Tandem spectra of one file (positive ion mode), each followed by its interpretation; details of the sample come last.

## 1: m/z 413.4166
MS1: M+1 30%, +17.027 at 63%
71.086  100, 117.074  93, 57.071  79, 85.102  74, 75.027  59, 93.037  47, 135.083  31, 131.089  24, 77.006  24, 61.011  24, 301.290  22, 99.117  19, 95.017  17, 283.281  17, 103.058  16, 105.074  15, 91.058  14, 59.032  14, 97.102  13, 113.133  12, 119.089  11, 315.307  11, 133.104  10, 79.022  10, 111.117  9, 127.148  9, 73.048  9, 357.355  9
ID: Low-mass fragments fit 113.133 C8H17+, 111.117 C8H15+, 99.117 C7H15+, 97.102 C7H13+, 85.102 C6H13+, 71.086 C5H11+. Formula: undetermined. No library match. It comes off at 380 s. CE 30.

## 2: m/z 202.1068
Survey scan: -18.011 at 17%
202.108  100 (precursor), 160.097  87 (C7H14NO3+ (C2H2O lost)), 116.034  83 (C4H6NO3+ (C5H10O lost)), 184.096  77, 72.045  49 (C3H6NO+), 142.086  48 (C7H12NO2+ (C2H4O2 lost)), 98.024  44 (C4H4NO2+), 174.114  34 (C8H16NO3+ (CO lost)), 124.076  32 (C7H10NO+ (C2H6O3 lost)), 161.097  25, 73.029  24 (C3H5O2+), 100.040  23 (C4H6NO2+), 86.097  22 (C5H12N+), 125.061  21 (C7H9O2+ (C2H7NO2 lost)), 69.071  20 (C5H9+), 57.071  20 (C4H9+), 95.086  19 (C7H11+), 97.065  19 (C6H9O+), 132.102  19 (C6H14NO2+ (C3H2O2 lost)), 114.055  17 (C5H8NO2+ (C4H8O2 lost)), 185.081  16 (C9H13O4+ (NH3 lost)), 85.065  15 (C5H9O+), 113.060  15 (C6H9O2+ (C3H7NO2 lost)), 139.076  15 (C8H11O2+ (CH5NO2 lost)), 123.080  14 (C8H11O+ (CH5NO3 lost)), 87.081  14 (C5H11O+), 127.076  13 (C7H11O2+ (C2H5NO2 lost)), 167.070  12 (C9H11O3+ (H2O + NH3 lost))
ID: [M+H-H2O]+ of C9H17NO5; probably pantothenic acid, CC(C)(CO)C(O)C(=O)NCCC(=O)O or a near isomer. Class: Organooxygen compounds. It comes off at 381 s. CE 30.
Structure candidates for C9H17NO5 [M+H-H2O]+, most likely first: pantothenic acid, CC(C)(CO)C(O)C(=O)NCCC(=O)O (0.45) | not listed (0.55)

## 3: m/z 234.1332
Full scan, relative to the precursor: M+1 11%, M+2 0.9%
104.072  100 (C4H10NO2+), 216.123  15 (C10H18NO4+ (H2O lost)), 202.108  12 (C9H16NO4+ (CH4O lost)), 234.133  11 (precursor), 184.096  9, 130.049  7 (C5H8NO3+), 72.045  6 (C3H6NO+), 103.076  5 (C5H11O2+), 198.113  5 (C10H16NO3+ (2 H2O lost)), 116.034  4 (C4H6NO3+), 88.040  4 (C3H6NO2+), 85.065  3, 124.076  3
ID: Tentatively Methyl pantothenate, COC(=O)CCNC(=O)C(O)C(C)(C)CO (C10H19NO5, [M+H]+). Class: Carboxylic acids and derivatives. It comes off at 381 s. CE 30.
Structure candidates for C10H19NO5 [M+H]+, most likely first: Methyl pantothenate, COC(=O)CCNC(=O)C(O)C(C)(C)CO (0.65) | not listed (0.35)

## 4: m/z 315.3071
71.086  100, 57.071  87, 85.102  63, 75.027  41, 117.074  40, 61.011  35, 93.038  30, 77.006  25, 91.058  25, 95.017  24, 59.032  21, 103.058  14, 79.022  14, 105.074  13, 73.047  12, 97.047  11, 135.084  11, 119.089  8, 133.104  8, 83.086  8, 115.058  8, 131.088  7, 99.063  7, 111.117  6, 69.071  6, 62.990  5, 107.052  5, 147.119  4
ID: Low-mass fragments fit 85.102 C6H13+, 83.086 C6H11+, 71.086 C5H11+, 69.071 C5H9+. Formula: undetermined. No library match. It comes off at 382 s. CE 30.

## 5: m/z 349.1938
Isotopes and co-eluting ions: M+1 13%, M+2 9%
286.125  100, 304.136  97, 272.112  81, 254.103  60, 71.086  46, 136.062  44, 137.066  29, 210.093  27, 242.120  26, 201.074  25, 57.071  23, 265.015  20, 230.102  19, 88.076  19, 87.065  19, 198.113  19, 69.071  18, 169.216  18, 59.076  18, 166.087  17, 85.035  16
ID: Low-mass fragments fit 166.087 C9H12NO2+, 136.062 C5H6N5+, 88.076 C4H10NO+, 71.086 C5H11+, 69.071 C5H9+. Commonly read as 136.062 (protonated adenine), though other structures fit. Formula: undetermined. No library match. It comes off at 382 s. CE 30.

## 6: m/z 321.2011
104.072  100 (C4H10NO2+), 88.076  67 (C4H10NO+), 234.133  65, 202.108  16 (C9H16NO4+), 216.124  14 (C10H18NO4+), 130.050  11 (C5H8NO3+), 298.107  8, 55.075  8, 50.928  8
ID: Likely formula C14H28N2O6 ([M+H]+, ion C14H29N2O6+). It comes off at 382 s. CE 30.
Structure candidates for C14H28N2O6 [M+H]+, most likely first: N,N,N`,N`-Tetrakis(2-hydroxyethyl)hexanediamide, O=C(CCCCC(=O)N(CCO)CCO)N(CCO)CCO (0.12) | bis[2-(2-hydroxyethylamino)ethyl] hexanedioate, O=C(CCCCC(=O)OCCNCCO)OCCNCCO (0.05) | not listed (0.83)

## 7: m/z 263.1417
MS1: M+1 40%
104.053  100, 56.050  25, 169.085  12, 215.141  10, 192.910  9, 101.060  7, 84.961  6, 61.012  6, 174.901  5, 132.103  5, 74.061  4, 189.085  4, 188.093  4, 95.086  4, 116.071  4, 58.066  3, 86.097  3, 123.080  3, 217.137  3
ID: Low-mass fragments fit 101.060 C5H9O2+. Formula: undetermined. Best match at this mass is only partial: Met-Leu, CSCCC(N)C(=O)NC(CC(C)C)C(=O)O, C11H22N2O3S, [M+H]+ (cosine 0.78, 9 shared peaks). It comes off at 383 s. CE 30.

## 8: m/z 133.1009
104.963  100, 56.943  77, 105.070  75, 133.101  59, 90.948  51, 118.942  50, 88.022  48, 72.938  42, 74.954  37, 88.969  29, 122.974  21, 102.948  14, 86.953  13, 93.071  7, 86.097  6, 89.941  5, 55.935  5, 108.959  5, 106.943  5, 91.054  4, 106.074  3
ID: Likely inorganic or metal-containing ion. It comes off at 385 s. CE 30.

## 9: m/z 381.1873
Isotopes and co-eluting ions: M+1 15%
136.062  100 (C5H6N5+), 86.097  46 (C5H12N+), 161.044  25 (C6H9O5+), 115.039  9 (C5H7O3+), 246.135  8, 354.837  7, 97.029  7 (C5H5O2+), 57.071  6 (C4H9+), 381.191  5 (precursor), 71.086  5 (C5H11+), 85.102  4 (C6H13+), 340.825  4, 137.066  3
ID: Likely formula C16H24N6O5 ([M+H]+, ion C16H25N6O5+). Class: Purine nucleosides. It comes off at 387 s. CE 30.
Structure candidates for C16H24N6O5 [M+H]+, most likely first: CC(C)CC(N)C(=O)OC1C(O)C(CO)OC1n1cnc2c(N)ncnc21 (0.08) | CC(C)CC(N)C(=O)OC1C(CO)OC(n2cnc3c(N)ncnc32)C1O (in silico) (0.05) | not listed (0.87)

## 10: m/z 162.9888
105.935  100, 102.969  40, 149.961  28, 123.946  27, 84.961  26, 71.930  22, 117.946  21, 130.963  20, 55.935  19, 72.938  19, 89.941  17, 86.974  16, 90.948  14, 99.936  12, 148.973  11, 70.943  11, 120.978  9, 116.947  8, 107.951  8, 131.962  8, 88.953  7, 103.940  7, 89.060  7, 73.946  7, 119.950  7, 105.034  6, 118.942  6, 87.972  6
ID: Likely inorganic or metal-containing ion. It comes off at 391 s. CE 30.

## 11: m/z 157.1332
157.134  100 (precursor), 73.040  73 (C2H5N2O+ (C6H12 lost)), 84.961  68, 124.926  34, 97.065  33 (C6H9O+ (C2H8N2 lost)), 142.937  33, 111.081  30 (C7H11O+ (CH6N2 lost)), 139.076  28, 92.901  23, 69.071  20 (C5H9+ (C3H8N2O lost)), 95.086  17 (C7H11+ (CH6N2O lost)), 102.092  15 (C5H12NO+ (C3H5N lost)), 93.071  14 (C7H9+ (CH8N2O lost)), 121.101  8, 83.086  7 (C6H11+ (C2H6N2O lost)), 81.070  7 (C6H9+ (C2H8N2O lost)), 125.060  7, 72.045  6 (C3H6NO+ (C5H11N lost)), 55.055  5 (C4H7+), 57.035  5 (C3H5O+), 125.985  4, 58.066  4 (C3H8N+ (C5H9NO lost)), 140.070  4, 129.091  4, 111.969  4, 61.041  4, 143.070  4, 102.971  4
ID: Likely formula C8H16N2O ([M+H]+, ion C8H17N2O+). It comes off at 392 s. CE 30.

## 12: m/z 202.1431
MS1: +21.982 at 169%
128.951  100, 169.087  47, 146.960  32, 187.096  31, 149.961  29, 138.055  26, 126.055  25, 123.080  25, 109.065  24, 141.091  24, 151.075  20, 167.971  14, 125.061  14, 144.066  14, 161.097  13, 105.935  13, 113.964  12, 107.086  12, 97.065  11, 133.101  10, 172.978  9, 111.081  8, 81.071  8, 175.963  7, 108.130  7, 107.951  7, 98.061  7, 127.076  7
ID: Likely formula C10H16O3 ([M+NH4]+, ion C10H20NO3+). Much of the strong signal is not assigned to this ion. It comes off at 392 s. CE 30.

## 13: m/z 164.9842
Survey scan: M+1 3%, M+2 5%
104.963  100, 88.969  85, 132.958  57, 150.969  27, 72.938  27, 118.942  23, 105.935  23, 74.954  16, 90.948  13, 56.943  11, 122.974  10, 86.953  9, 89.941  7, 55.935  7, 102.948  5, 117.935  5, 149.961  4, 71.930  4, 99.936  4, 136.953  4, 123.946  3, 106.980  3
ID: Likely inorganic or metal-containing ion. It comes off at 394 s. CE 30.

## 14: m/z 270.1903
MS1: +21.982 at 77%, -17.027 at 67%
89.060  100 (C4H9O2+), 133.087  26 (C6H13O3+), 83.086  16 (C6H11+), 69.071  15 (C5H9+), 177.111  12, 57.071  11 (C4H9+), 97.102  9 (C7H13+), 59.050  8 (C3H7O+), 95.086  8 (C7H11+), 67.055  7 (C5H7+), 147.103  7 (C7H15O3+), 151.096  7 (C6H15O4+), 111.118  6 (C8H15+), 144.998  6, 247.914  5
ID: Tentatively 2,5,8,11,14-Pentaoxahexadecan-16-ol, COCCOCCOCCOCCOCCO (C11H24O6, [M+NH4]+). Class: Organooxygen compounds. It comes off at 395 s. CE 30.
Structure candidates for C11H24O6 [M+NH4]+, most likely first: 2,5,8,11,14-Pentaoxahexadecan-16-ol, COCCOCCOCCOCCOCCO (0.58) | not listed (0.42)

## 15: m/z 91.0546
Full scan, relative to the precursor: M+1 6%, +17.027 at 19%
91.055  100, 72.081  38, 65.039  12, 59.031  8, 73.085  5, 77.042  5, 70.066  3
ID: Formula: undetermined. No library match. It comes off at 399 s. CE 30.

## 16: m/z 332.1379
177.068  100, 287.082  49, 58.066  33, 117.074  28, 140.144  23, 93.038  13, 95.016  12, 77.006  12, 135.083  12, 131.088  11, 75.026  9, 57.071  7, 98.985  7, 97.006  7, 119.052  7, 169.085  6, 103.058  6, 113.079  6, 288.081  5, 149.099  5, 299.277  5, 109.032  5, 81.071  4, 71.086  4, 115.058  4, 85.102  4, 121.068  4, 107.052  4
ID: Neutral losses: C2H7N to 287.082. Low-mass fragments fit 140.144 C9H18N+. Formula: undetermined. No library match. It comes off at 399 s. CE 30.

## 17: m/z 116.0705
84.960  100, 88.076  70 (C4H10NO+ (CO lost)), 72.045  65 (C3H6NO+ (C2H4O lost)), 70.066  63 (C4H8N+ (CH2O2 lost)), 69.071  59, 116.071  51 (precursor), 84.045  26 (C4H6NO+ (CH4O lost)), 73.066  16 (C4H9O+ (HNCO lost)), 97.065  12, 102.971  10, 56.050  10 (C3H6N+ (C2H4O2 lost)), 71.050  7 (C4H7O+ (CH3NO lost)), 99.044  5 (C5H7O2+ (NH3 lost)), 55.055  3
ID: Likely formula C5H9NO2 ([M+H]+, ion C5H10NO2+). It comes off at 401 s. CE 30.

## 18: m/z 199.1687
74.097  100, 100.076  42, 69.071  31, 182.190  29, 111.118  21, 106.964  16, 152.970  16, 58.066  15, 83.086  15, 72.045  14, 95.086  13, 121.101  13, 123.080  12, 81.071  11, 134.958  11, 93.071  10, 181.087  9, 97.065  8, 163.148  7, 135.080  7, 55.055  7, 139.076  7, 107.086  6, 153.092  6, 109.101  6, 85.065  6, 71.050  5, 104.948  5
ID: Likely formula C12H22O2 ([M+H]+, ion C12H23O2+). Much of the strong signal is not assigned to this ion. It comes off at 406 s. CE 30.

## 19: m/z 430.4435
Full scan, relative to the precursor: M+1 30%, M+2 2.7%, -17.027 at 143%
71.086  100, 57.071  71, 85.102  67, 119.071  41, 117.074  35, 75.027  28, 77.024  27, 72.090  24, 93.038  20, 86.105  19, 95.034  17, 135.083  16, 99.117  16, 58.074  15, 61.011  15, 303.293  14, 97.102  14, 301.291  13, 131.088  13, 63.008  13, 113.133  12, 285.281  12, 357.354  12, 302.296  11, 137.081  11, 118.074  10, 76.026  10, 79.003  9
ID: Low-mass fragments fit 119.071 C5H11O3+, 113.133 C8H17+, 99.117 C7H15+, 97.102 C7H13+, 85.102 C6H13+, 77.024 C2H5O3+, 71.086 C5H11+. Formula: undetermined. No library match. It comes off at 406 s. CE 30.

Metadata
Source: Homo sapiens
Instrument: Agilent 6545 QTOF
This injection: genotype: KDM2B knockdown (shKDM2B); extract: 80% methanol; material: breast cancer cells; strain: MDA-MB-231; chromatography: Reversed phase; Agilent InfityLab Poroshell 120 SB-C18 (100 x 2.1mm, 2.7um)
Title: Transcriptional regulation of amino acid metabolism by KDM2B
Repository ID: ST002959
